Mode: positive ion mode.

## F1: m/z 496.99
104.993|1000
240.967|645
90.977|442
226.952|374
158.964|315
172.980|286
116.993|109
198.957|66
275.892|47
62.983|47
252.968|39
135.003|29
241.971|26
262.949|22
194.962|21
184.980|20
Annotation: Reads as inorganic or metal-containing ion. Observed at 245 s.

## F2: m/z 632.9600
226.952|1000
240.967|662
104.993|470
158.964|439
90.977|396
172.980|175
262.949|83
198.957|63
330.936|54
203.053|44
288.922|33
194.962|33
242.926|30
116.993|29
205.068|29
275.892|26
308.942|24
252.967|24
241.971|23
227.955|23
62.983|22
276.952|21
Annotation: Reads as inorganic or metal-containing ion. Observed at 246 s.

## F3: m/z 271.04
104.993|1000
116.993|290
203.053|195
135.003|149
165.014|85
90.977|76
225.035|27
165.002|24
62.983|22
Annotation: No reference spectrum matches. Formula: undetermined. Observed at 248 s.

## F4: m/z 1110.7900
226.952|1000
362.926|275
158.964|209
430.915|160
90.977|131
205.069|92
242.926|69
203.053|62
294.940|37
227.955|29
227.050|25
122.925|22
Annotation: Likely salt cluster ion: C16H12O28F6Na15+. Observed at 249 s.

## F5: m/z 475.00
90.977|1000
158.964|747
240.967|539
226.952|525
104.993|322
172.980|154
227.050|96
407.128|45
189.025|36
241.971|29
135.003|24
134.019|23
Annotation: Reads as inorganic or metal-containing ion. Observed at 251 s.

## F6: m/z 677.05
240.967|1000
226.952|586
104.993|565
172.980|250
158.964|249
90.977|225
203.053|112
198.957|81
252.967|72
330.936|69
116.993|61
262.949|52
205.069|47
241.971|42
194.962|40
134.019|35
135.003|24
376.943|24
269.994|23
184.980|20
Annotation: Reads as inorganic or metal-containing ion. Observed at 252 s.

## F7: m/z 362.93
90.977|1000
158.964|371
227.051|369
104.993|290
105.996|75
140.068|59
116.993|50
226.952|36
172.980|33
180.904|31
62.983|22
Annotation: Likely salt cluster ion: C5H5O10Na6+. Observed at 257 s.

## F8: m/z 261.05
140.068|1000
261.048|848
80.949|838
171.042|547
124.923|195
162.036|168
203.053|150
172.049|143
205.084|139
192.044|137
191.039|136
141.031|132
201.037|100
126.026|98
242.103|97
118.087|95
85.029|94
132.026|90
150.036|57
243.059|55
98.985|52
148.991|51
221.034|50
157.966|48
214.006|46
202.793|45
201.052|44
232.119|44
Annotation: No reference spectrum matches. Formula: undetermined. By mass alone: 85.029 C4H5O2+. Observed at 258 s.

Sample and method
Organism: Aspergillus aculeatus
Acquired on: Q Exactive
Dataset: FAC-MS A terreus
